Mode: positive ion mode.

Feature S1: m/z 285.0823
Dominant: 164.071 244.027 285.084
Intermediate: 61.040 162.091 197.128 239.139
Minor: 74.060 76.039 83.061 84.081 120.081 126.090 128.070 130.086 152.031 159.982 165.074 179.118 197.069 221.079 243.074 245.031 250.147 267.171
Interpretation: By mass alone: 130.086 C6H12NO2+, 128.070 C6H10NO2+, 84.081 C5H10N+. No confident formula. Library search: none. Eluted at 1.8 min.

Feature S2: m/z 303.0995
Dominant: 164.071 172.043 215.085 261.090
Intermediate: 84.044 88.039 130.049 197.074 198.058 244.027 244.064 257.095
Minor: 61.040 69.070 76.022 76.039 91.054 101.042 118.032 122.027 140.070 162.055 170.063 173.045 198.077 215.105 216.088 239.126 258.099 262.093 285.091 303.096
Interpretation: Precursor loses C2H2O to 261.090, CH2O2 to 257.095, C3H9N to 244.027. By mass alone: 130.049 C5H8NO3+, 88.039 C3H6NO2+, 84.044 C4H6NO+, 69.070 C5H9+. Formula candidates: C12H19N2O5S+ 0.30. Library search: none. Eluted at 1.8 min.

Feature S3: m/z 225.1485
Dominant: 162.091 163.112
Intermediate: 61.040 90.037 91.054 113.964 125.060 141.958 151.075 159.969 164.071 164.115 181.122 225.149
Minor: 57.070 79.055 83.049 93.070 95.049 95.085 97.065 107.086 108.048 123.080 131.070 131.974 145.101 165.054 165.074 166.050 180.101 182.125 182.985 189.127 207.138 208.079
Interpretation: Ion formula probably C13H21O3+. Eluted at 1.8 min.

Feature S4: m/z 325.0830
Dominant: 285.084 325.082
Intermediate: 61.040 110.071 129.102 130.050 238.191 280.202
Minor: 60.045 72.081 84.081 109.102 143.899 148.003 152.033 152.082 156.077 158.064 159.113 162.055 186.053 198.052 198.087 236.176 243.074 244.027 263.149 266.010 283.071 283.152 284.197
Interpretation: By mass alone: 159.113 C7H15N2O2+, 152.082 C7H10N3O+, 130.050 C5H8NO3+, 129.102 C6H13N2O+, 110.071 C5H8N3+, 84.081 C5H10N+. Possible markers: 110.071 (histidine immonium). No confident formula. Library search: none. Eluted at 1.8 min.

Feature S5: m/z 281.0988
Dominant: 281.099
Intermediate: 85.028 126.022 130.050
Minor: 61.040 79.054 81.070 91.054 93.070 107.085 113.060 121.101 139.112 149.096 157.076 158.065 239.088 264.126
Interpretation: Precursor loses C2H2O to 239.088. Formula candidates: C10H21N2O3S2+ 0.79; C10H13N6O4+ 0.11. The first would be C10H20N2O3S2 as [M+H]+. Under C10H21N2O3S2+: peaks explained: 239.088 C8H19N2O2S2+, 149.096 C10H13O+, 139.112 C9H15O+, 130.050 C5H8NO3+, 126.022 C2H8NO3S+, 121.101 C9H13+, 113.060 C6H9O2+, 107.085 C8H11+, 93.070 C7H9+, 91.054 C7H7+, 85.028 C4H5O2+, 81.070 C6H9+, 79.054 C6H7+. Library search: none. Eluted at 1.8 min.

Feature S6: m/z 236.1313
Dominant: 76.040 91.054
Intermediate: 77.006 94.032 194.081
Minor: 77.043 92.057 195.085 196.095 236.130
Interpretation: Formula candidates: C10H22NO3S+ 0.86. The first would be C10H21NO3S as [M+H]+. Under C10H22NO3S+: fragment formulas: 94.032 C2H8NOS+, 91.054 C7H7+, 77.006 C2H5OS+, 76.040 C2H6NO2+. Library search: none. Eluted at 1.8 min.

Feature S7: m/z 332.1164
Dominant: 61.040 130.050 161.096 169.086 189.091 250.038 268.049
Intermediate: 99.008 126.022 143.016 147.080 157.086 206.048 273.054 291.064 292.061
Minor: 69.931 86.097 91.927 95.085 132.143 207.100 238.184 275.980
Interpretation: By mass alone: 157.086 C8H13O3+, 130.050 C5H8NO3+, 99.008 C4H3O3+, 95.085 C7H11+, 86.097 C5H12N+. No confident formula. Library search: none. Eluted at 1.8 min.

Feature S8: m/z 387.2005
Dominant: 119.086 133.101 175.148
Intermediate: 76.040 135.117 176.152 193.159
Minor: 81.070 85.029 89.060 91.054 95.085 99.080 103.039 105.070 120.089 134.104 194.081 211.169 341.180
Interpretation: C19H31O8+; most likely C19H30O8 as [M+H]+. No structure assigned. Eluted at 1.8 min.
Peaks:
- m/z 81.070 C6H9+
- m/z 89.060 C4H9O2+
- m/z 91.054 C7H7+
- m/z 95.085 C7H11+
- m/z 103.039 C4H7O3+
- m/z 119.086 C9H11+
- m/z 133.101 C10H13+
- m/z 135.117 C10H15+
- m/z 175.148 C13H19+
- m/z 193.159 C13H21O+
- m/z 211.169 C13H23O2+

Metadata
Organism or sample type: Rattus norvegicus
MS platform: Q Exactive
Preparation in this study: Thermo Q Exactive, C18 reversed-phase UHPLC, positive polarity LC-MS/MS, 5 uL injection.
Material: urine
Method: C18 RP-UHPLC, Q Exactive, positive mode
